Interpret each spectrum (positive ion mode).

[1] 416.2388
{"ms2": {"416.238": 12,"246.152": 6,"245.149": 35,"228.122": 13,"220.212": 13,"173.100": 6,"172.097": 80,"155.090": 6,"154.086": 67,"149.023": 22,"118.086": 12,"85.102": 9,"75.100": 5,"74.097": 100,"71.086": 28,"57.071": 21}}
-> Candidate ion formulas, none certain: C19H34N3O7+ 0.58. If right, neutral C19H33N3O7, [M+H]+. Assuming C19H34N3O7+: fragment formulas: 245.149 C11H21N2O4+, 228.122 C11H18NO4+, 172.097 C8H14NO3+, 154.086 C8H12NO2+, 149.023 C8H5O3+, 118.086 C5H12NO2+, 85.102 C6H13+, 74.097 C4H12N+, 71.086 C5H11+, 57.071 C4H9+. Observed at 90 s.

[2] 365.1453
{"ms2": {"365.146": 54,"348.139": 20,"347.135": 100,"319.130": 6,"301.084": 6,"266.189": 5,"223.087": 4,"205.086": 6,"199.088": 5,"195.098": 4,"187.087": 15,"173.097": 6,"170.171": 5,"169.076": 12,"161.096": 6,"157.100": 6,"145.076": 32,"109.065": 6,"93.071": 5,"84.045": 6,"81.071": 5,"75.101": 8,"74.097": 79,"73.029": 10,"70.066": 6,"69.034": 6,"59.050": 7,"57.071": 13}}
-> Mass differences fit H2O to 347.135. Low-mass fragments fit 161.096 C11H13O+, 145.076 C9H9N2+, 109.065 C7H9O+, 84.045 C4H6NO+. Observed at 92 s.

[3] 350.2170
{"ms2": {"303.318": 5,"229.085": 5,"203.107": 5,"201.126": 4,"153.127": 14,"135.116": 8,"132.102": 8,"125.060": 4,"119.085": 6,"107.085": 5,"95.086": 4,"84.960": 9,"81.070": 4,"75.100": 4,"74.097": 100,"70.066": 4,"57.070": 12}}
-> Tentative composition C16H32NO7+. (p = 0.64). Observed at 92 s.
Assigned peaks: 57.070 = C4H9+ | 81.070 = C6H9+ | 95.086 = C7H11+ | 107.085 = C8H11+ | 119.085 = C9H11+ | 125.060 = C7H9O2+ | 153.127 = C10H17O+ | 203.107 = C13H15O2+

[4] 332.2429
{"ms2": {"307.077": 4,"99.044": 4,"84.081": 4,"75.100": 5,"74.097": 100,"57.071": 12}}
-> Tentative composition C17H34NO5+. (p = 0.78). Observed at 93 s.
Assigned peaks: 57.071 = C4H9+ | 74.097 = C4H12N+ | 84.081 = C5H10N+ | 99.044 = C5H7O2+

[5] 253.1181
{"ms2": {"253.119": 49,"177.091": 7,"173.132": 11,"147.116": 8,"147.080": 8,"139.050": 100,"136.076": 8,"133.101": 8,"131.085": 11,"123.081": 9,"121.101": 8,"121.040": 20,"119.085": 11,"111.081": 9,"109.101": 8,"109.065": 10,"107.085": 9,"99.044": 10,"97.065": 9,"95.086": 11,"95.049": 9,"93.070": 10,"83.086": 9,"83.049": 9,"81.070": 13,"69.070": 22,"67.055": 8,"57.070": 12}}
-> Likely formula C12H16N2O4 ([M+H]+, ion C12H17N2O4+). (p = 0.83). Observed at 94 s.
Assigned peaks: 57.070 = C4H9+ | 67.055 = C5H7+ | 69.070 = C5H9+ | 81.070 = C6H9+ | 83.049 = C5H7O+ | 83.086 = C6H11+ | 93.070 = C7H9+ | 95.049 = C6H7O+ | 95.086 = C7H11+ | 97.065 = C6H9O+ | 99.044 = C5H7O2+ | 107.085 = C8H11+ | 109.065 = C7H9O+ | 109.101 = C8H13+ | 111.081 = C7H11O+ | 119.085 = C9H11+ | 121.040 = C6H5N2O+ | 123.081 = C8H11O+ | 136.076 = C8H10NO+ | 139.050 = C6H7N2O2+ | 147.080 = C10H11O+ | 177.091 = C11H13O2+ (CH4N2O2 lost) | 253.119 = C12H17N2O4+ (precursor)

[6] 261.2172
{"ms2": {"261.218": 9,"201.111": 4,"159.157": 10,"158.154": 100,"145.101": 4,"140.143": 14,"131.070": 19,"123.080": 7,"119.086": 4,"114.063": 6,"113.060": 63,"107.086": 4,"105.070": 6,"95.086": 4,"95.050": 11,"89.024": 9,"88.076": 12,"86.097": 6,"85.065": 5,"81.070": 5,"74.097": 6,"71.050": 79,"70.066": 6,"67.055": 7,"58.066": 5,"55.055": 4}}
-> Low-mass fragments fit 158.154 C9H20NO+, 140.143 C9H18N+, 131.070 C6H11O3+, 88.076 C4H10NO+, 86.097 C5H12N+, 74.097 C4H12N+, 58.066 C3H8N+. Observed at 94 s.

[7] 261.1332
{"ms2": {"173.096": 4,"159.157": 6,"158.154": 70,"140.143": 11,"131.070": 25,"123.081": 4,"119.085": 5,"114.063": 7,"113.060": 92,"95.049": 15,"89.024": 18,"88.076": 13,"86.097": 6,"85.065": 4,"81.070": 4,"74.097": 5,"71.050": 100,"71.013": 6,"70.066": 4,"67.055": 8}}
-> Tentative composition C12H21O6+. (p = 0.77). Observed at 95 s.
Assigned peaks: 67.055 = C5H7+ | 71.013 = C3H3O2+ | 71.050 = C4H7O+ | 81.070 = C6H9+ | 85.065 = C5H9O+ | 89.024 = C3H5O3+ | 95.049 = C6H7O+ | 113.060 = C6H9O2+ | 119.085 = C9H11+ | 123.081 = C8H11O+ | 131.070 = C6H11O3+

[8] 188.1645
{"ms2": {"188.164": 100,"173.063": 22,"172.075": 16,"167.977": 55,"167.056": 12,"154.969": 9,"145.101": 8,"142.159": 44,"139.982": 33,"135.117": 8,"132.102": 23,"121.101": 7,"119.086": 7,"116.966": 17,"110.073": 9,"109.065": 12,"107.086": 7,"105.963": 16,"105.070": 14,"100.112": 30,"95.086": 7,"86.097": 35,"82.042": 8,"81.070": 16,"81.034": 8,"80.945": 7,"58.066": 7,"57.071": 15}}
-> Likely formula C10H21NO2 ([M+H]+, ion C10H22NO2+). Observed at 95 s.

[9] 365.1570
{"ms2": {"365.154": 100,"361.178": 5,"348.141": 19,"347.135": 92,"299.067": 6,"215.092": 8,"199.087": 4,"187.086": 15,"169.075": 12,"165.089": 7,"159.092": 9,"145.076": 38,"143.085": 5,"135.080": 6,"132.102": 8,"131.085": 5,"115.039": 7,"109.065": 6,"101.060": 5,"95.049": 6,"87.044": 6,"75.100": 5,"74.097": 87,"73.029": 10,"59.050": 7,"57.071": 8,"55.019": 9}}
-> Low-mass fragments fit 159.092 C10H11N2+, 145.076 C9H9N2+, 135.080 C9H11O+, 132.102 C6H14NO2+, 115.039 C5H7O3+, 109.065 C7H9O+, 101.060 C5H9O2+, 95.049 C6H7O+, 87.044 C4H7O2+, 73.029 C3H5O2+. Observed at 95 s.

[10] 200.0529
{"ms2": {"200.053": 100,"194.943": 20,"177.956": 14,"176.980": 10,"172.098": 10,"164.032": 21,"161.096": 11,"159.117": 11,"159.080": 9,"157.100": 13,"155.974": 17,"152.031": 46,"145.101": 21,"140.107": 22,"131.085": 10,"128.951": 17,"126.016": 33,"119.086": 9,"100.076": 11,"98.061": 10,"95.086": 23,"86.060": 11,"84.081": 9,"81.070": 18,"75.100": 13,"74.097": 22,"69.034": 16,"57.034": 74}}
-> Mass differences fit 2 H2O to 164.032. Low-mass fragments fit 100.076 C5H10NO+, 98.061 C5H8NO+, 86.060 C4H8NO+, 69.034 C4H5O+. Observed at 96 s.

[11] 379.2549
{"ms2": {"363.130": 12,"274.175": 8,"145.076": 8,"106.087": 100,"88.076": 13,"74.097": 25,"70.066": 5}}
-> Low-mass fragments fit 145.076 C9H9N2+, 106.087 C4H12NO2+, 88.076 C4H10NO+. Observed at 96 s.

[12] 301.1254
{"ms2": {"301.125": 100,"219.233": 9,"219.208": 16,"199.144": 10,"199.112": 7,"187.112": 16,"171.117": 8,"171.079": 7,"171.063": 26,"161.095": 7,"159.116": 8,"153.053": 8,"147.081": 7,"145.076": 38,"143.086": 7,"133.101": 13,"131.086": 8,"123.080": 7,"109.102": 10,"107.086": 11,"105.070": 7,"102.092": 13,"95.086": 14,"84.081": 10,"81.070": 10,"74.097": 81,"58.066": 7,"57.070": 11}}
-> Low-mass fragments fit 171.117 C13H15+, 143.086 C11H11+, 109.102 C8H13+, 107.086 C8H11+, 105.070 C8H9+, 95.086 C7H11+, 84.081 C5H10N+. Observed at 96 s.

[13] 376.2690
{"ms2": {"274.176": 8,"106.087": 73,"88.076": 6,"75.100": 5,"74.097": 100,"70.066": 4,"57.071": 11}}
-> Tentative composition C19H38NO6+. (p = 0.81). Observed at 97 s.
Assigned peaks: 57.071 = C4H9+ | 70.066 = C4H8N+ | 74.097 = C4H12N+ | 88.076 = C4H10NO+ | 106.087 = C4H12NO2+

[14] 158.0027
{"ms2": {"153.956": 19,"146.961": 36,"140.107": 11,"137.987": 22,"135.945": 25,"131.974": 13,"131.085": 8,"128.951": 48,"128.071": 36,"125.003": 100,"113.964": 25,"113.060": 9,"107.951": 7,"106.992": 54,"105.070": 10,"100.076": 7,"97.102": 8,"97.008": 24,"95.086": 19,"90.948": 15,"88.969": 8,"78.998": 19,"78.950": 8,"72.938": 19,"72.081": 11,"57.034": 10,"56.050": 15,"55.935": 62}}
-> Unassigned. Observed at 98 s.

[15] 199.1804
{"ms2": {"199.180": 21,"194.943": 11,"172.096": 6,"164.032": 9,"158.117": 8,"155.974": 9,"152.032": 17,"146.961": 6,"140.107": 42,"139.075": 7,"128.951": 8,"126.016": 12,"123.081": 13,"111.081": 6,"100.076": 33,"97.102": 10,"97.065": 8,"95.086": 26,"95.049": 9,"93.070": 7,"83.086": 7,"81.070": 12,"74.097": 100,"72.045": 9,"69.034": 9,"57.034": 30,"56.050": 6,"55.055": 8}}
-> Likely formula C11H22N2O ([M+H]+, ion C11H23N2O+). Class: Organic carbonic acids and derivatives. A better scan would help confirm this. (p = 0.91). Observed at 98 s.
Assigned peaks: 55.055 = C4H7+ | 56.050 = C3H6N+ | 57.034 = C3H5O+ | 69.034 = C4H5O+ | 72.045 = C3H6NO+ | 74.097 = C4H12N+ | 81.070 = C6H9+ | 83.086 = C6H11+ | 93.070 = C7H9+ | 95.049 = C6H7O+ | 95.086 = C7H11+ | 97.065 = C6H9O+ | 97.102 = C7H13+ | 100.076 = C5H10NO+ (C6H13N lost) | 111.081 = C7H11O+ (C4H12N2 lost) | 140.107 = C8H14NO+ (C3H9N lost) | 199.180 = C11H23N2O+ (precursor)
Candidates for C11H22N2O [M+H]+, with the chance of each: 3-cyclohexyl-1,1-diethylurea, CCN(CC)C(=O)NC1CCCCC1: 0.41 | other: 0.59

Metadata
Source given for the study: environmental samples
Mass spectrometer: Q Exactive HF
Preparation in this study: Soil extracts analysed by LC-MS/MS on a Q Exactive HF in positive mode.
Setting: forest
Material: forest soil
Method: positive mode LC-MS/MS, Q Exactive HF
Title: Tuebingen Forest Soil Meta-Metabolome
